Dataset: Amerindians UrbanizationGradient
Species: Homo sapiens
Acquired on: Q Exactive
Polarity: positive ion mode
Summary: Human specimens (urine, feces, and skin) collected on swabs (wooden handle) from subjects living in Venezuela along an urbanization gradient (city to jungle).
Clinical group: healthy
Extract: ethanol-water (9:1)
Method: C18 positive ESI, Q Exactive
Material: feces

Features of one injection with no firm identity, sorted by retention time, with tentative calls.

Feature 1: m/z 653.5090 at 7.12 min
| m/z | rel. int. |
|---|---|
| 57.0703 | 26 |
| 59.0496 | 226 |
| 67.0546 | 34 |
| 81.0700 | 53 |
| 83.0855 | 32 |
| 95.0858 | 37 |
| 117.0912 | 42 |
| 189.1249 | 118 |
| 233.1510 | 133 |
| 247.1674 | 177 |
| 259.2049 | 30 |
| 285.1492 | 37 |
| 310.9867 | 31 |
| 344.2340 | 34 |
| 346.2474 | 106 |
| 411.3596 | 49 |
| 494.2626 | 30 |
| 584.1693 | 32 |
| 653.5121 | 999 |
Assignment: Best ion formula, uncertain: C40H70NaO5+. Another ion of the same compound would help confirm this.
Peak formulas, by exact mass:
- 57.0703: C4H9+
- 59.0496: C3H7O+
- 67.0546: C5H7+
- 81.0700: C6H9+
- 83.0855: C6H11+
- 95.0858: C7H11+
- 117.0912: C6H13O2+
- 189.1249: C11H18NaO+
- 233.1510: C13H22NaO2+
- 247.1674: C14H24NaO2+
- 285.1492: C18H21O3+
- 653.5121: precursor

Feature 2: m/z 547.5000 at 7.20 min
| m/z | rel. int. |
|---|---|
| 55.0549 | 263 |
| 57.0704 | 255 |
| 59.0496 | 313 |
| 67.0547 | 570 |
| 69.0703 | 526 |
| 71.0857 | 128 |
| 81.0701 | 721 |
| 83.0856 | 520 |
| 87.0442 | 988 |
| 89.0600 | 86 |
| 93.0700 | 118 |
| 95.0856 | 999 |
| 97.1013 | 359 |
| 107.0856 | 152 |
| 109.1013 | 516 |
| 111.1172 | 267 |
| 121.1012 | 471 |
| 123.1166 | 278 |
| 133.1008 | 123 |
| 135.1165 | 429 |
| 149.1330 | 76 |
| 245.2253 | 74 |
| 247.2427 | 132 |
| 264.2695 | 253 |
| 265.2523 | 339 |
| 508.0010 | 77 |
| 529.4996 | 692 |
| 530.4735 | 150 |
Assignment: Mass differences fit NH3 to 530.4735. Fragments with one fitting formula: 149.1330 C11H17+, 123.1166 C9H15+, 111.1172 C8H15+, 109.1013 C8H13+, 107.0856 C8H11+, 97.1013 C7H13+, 95.0856 C7H11+, 93.0700 C7H9+, 89.0600 C4H9O2+, 87.0442 C4H7O2+, 83.0856 C6H11+, 81.0701 C6H9+, 71.0857 C5H11+, 69.0703 C5H9+, 67.0547 C5H7+, 59.0496 C3H7O+, 57.0704 C4H9+, 55.0549 C4H7+. Formula: undetermined. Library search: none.

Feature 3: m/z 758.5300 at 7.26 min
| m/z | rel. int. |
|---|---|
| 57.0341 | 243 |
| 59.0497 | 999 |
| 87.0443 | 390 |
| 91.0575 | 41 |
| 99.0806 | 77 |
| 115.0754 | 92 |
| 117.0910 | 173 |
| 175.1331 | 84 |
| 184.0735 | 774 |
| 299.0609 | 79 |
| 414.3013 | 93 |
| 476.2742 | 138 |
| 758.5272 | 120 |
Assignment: Fragments with one fitting formula: 87.0443 C4H7O2+, 59.0497 C3H7O+, 57.0341 C3H5O+. Ranked ion formulas (unconfirmed): C41H77NO9P+ (score 0.27, explains 95%). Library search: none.

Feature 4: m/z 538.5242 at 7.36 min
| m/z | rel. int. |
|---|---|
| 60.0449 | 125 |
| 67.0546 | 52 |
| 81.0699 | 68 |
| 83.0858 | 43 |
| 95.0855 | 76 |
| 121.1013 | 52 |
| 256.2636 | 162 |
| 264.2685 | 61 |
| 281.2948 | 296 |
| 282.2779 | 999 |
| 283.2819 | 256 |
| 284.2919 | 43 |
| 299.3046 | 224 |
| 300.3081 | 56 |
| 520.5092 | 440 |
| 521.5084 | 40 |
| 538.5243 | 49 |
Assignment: Fragments with one fitting formula: 95.0855 C7H11+, 81.0699 C6H9+, 67.0546 C5H7+, 60.0449 C2H6NO+. Formula: undetermined. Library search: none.

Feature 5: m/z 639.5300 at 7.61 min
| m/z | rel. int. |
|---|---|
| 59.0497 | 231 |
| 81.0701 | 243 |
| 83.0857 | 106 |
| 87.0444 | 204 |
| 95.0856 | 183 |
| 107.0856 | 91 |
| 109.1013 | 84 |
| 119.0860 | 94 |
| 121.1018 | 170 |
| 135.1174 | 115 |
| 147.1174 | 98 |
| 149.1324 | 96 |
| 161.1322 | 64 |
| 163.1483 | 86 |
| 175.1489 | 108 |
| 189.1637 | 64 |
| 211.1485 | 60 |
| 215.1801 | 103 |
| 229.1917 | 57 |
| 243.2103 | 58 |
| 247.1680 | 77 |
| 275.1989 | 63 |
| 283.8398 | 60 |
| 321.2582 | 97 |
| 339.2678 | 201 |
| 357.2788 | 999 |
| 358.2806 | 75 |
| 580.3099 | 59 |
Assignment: Fragments with one fitting formula: 163.1483 C12H19+, 161.1322 C12H17+, 149.1324 C11H17+, 147.1174 C11H15+, 119.0860 C9H11+, 109.1013 C8H13+, 107.0856 C8H11+, 95.0856 C7H11+, 87.0444 C4H7O2+, 83.0857 C6H11+, 81.0701 C6H9+, 59.0497 C3H7O+. Ranked ion formulas (unconfirmed): C42H71O4+ (score 0.15, explains 96%). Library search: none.

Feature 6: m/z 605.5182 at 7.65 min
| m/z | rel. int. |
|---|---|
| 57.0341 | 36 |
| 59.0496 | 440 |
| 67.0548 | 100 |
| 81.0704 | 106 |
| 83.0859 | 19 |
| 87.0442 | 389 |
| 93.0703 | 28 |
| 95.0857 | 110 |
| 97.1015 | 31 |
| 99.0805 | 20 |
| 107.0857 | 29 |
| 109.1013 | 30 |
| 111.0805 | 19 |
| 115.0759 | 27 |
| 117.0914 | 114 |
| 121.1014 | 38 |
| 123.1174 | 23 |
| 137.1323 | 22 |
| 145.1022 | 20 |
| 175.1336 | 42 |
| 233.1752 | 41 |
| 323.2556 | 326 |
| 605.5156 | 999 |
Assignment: Best ion formula, uncertain: C38H69O5+. Another ion of the same compound would help confirm this.
Peak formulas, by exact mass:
- 57.0341: C3H5O+
- 59.0496: C3H7O+
- 67.0548: C5H7+
- 81.0704: C6H9+
- 83.0859: C6H11+
- 87.0442: C4H7O2+
- 93.0703: C7H9+
- 95.0857: C7H11+
- 97.1015: C7H13+
- 99.0805: C6H11O+
- 107.0857: C8H11+
- 109.1013: C8H13+
- 111.0805: C7H11O+
- 115.0759: C6H11O2+
- 117.0914: C6H13O2+
- 123.1174: C9H15+
- 137.1323: C10H17+
- 145.1022: C11H13+
- 175.1336: C9H19O3+
- 233.1752: C12H25O4+
- 605.5156: precursor

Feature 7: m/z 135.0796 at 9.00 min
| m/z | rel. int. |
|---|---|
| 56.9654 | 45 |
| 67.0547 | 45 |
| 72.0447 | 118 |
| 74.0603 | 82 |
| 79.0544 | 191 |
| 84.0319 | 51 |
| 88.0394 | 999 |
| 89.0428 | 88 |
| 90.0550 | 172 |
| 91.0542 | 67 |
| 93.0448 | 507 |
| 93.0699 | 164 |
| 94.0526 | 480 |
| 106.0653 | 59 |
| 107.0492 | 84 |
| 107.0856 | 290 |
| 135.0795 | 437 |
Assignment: Best ion formula, uncertain: C9H11O+. May be an in-source fragment. Much of the strong signal is not assigned to this ion.
